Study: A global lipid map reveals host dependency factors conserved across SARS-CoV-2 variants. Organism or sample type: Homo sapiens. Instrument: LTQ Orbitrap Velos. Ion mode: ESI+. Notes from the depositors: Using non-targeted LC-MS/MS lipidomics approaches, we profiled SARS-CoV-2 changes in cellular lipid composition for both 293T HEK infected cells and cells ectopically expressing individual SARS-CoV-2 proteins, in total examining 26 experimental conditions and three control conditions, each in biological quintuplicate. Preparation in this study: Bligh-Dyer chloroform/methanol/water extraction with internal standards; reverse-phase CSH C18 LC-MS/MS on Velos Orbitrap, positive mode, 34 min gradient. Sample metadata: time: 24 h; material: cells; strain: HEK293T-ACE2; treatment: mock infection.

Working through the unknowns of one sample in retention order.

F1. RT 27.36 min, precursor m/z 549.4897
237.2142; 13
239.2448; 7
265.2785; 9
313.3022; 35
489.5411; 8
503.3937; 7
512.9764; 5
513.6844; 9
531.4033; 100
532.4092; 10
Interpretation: The ion is C35H65O4+. A better scan would help confirm this. Much of the strong signal is not assigned to this ion.

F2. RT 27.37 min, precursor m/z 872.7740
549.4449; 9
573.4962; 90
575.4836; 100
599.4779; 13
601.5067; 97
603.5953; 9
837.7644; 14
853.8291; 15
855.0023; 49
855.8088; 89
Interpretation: Tentative composition C55H102NO6+. Much of the strong signal is not assigned to this ion.

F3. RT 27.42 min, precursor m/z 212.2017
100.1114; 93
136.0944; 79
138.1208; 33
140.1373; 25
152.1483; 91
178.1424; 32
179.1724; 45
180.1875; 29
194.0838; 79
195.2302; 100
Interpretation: Tentative composition C13H26NO+. Much of the strong signal is not assigned to this ion.

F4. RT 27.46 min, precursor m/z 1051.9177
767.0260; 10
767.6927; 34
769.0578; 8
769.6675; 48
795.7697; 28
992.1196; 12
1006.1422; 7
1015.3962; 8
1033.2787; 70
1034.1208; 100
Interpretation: Tentative composition C63H124N2O7P+. A better scan would help confirm this.

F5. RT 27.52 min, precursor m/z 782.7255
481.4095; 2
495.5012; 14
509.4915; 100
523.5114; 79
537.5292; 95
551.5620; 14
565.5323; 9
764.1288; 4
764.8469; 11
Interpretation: The ion is C48H96NO6+.

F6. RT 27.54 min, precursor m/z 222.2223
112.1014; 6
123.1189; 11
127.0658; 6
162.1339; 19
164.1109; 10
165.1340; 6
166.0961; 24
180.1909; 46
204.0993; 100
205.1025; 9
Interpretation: Tentative composition C15H28N+. A better scan would help confirm this. Much of the strong signal is not assigned to this ion.

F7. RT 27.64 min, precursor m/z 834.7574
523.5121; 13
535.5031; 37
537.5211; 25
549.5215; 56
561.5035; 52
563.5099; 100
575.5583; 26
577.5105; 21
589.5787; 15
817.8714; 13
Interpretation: The ion is C52H100NO6+.

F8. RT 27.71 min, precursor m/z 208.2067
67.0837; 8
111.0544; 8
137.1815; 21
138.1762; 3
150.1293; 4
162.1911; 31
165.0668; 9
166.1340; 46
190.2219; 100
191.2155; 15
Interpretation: Tentative composition C14H26N+. Much of the strong signal is not assigned to this ion.

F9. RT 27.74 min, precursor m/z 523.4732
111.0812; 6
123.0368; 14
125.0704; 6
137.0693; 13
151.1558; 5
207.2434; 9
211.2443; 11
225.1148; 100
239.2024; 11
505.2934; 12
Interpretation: The ion is C33H63O4+. A better scan would help confirm this. Much of the strong signal is not assigned to this ion.

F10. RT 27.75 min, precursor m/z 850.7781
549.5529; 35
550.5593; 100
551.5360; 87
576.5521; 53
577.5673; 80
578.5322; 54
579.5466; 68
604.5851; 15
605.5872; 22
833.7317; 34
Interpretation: Tentative composition C53H102NO6+. What was isolated is the M+2 isotope of that ion.

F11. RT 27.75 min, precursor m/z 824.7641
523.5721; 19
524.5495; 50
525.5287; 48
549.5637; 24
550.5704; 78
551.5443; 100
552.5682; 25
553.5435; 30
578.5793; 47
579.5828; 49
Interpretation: Tentative composition C51H100NO6+. What was isolated is the M+2 isotope of that ion.

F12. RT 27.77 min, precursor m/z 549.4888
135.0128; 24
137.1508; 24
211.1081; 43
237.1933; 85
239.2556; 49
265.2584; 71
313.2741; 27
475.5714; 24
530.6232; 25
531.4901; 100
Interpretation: The ion is C35H65O4+. A better scan would help confirm this. Much of the strong signal is not assigned to this ion.

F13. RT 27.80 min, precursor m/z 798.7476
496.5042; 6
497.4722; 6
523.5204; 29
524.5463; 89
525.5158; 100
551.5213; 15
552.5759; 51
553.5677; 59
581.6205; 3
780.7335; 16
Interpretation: Tentative composition C49H98NO6+. What was isolated is the M+2 isotope of that ion.

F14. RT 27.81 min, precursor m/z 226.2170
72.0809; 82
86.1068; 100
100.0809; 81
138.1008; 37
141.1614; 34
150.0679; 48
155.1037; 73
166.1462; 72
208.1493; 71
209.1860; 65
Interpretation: Tentative composition C14H28NO+. Much of the strong signal is not assigned to this ion.

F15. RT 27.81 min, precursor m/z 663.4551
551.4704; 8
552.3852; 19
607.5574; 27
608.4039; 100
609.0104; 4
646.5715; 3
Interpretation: The ion is C42H64O4P+. A better scan would help confirm this.

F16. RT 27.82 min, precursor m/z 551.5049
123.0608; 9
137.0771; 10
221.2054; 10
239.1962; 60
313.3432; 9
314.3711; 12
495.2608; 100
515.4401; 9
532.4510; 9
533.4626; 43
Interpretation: The ion is C35H67O4+. A better scan would help confirm this.

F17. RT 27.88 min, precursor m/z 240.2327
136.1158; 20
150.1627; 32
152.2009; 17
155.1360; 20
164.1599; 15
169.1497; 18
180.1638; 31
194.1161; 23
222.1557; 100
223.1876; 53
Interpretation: Tentative composition C15H30NO+. A better scan would help confirm this. Much of the strong signal is not assigned to this ion.

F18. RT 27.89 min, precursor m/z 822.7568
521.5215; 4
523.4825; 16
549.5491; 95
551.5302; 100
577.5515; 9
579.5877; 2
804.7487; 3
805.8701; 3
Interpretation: Tentative composition C51H100NO6+. A better scan would help confirm this.

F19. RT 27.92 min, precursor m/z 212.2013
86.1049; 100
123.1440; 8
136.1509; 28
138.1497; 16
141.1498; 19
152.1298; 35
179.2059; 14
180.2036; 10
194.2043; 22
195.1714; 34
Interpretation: Tentative composition C13H26NO+. Much of the strong signal is not assigned to this ion.

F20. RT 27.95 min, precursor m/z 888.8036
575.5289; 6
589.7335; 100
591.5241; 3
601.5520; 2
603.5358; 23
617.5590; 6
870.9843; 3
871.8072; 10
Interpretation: Tentative composition C56H106NO6+.

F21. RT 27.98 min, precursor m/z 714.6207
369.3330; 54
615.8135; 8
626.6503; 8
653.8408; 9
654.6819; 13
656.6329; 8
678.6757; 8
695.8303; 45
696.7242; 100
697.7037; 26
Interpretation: Tentative composition C49H80NO2+. A better scan would help confirm this.

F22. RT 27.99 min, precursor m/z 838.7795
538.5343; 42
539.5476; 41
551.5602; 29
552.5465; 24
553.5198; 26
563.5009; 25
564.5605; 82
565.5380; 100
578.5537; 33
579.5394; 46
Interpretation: Tentative composition C52H102NO6+. What was isolated is the M+2 isotope of that ion.

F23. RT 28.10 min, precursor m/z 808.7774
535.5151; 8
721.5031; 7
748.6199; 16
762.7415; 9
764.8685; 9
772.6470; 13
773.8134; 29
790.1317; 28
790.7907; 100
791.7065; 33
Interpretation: Tentative composition C51H102NO5+. A better scan would help confirm this.

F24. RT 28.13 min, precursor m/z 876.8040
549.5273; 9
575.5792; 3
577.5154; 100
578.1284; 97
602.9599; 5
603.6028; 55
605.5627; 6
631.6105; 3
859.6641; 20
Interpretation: Tentative composition C55H106NO6+.

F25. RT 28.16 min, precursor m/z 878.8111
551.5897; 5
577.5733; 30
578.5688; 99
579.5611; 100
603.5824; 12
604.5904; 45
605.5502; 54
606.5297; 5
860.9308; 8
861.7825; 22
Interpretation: The ion is C55H106NO6+. What was isolated is the M+2 isotope of that ion.

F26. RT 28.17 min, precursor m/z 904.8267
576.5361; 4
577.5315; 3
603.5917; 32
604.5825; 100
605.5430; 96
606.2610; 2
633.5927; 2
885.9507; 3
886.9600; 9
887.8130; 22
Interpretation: The ion is C57H108NO6+. What was isolated is the M+2 isotope of that ion.

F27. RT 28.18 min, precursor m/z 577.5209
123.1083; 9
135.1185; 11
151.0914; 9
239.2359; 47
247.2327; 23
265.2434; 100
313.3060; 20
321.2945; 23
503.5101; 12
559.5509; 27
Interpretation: Tentative composition C37H69O4+. Much of the strong signal is not assigned to this ion.

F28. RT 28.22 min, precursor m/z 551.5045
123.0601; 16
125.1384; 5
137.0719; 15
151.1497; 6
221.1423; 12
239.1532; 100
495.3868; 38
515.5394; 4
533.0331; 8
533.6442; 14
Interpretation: The ion is C35H67O4+. A better scan would help confirm this. Much of the strong signal is not assigned to this ion.

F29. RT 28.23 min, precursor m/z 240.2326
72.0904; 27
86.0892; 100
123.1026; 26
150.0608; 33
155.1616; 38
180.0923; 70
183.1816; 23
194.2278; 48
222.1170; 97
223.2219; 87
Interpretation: Mass differences fit CH2O2 to 194.2278.

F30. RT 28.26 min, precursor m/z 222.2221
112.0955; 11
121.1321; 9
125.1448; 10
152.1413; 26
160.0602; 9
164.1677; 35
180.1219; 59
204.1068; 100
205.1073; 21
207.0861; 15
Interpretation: Tentative composition C15H28N+. Much of the strong signal is not assigned to this ion.

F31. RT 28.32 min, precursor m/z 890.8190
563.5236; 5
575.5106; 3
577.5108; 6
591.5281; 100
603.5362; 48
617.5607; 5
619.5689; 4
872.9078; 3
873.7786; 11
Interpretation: The ion is C56H108NO6+. Much of the strong signal is not assigned to this ion.

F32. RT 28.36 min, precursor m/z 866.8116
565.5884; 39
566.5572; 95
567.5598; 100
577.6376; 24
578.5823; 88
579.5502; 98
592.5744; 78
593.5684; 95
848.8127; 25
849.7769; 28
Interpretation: Tentative composition C54H106NO6+. What was isolated is the M+2 isotope of that ion.

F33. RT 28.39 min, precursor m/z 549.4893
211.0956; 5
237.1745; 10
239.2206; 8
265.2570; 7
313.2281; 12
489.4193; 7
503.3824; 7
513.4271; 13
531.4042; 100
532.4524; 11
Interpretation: The ion is C35H65O4+. A better scan would help confirm this. Much of the strong signal is not assigned to this ion.

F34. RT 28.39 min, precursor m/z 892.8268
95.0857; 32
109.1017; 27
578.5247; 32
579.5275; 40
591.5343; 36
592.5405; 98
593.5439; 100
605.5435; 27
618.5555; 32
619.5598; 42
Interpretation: The ion is C56H108NO6+. What was isolated is the M+2 isotope of that ion.
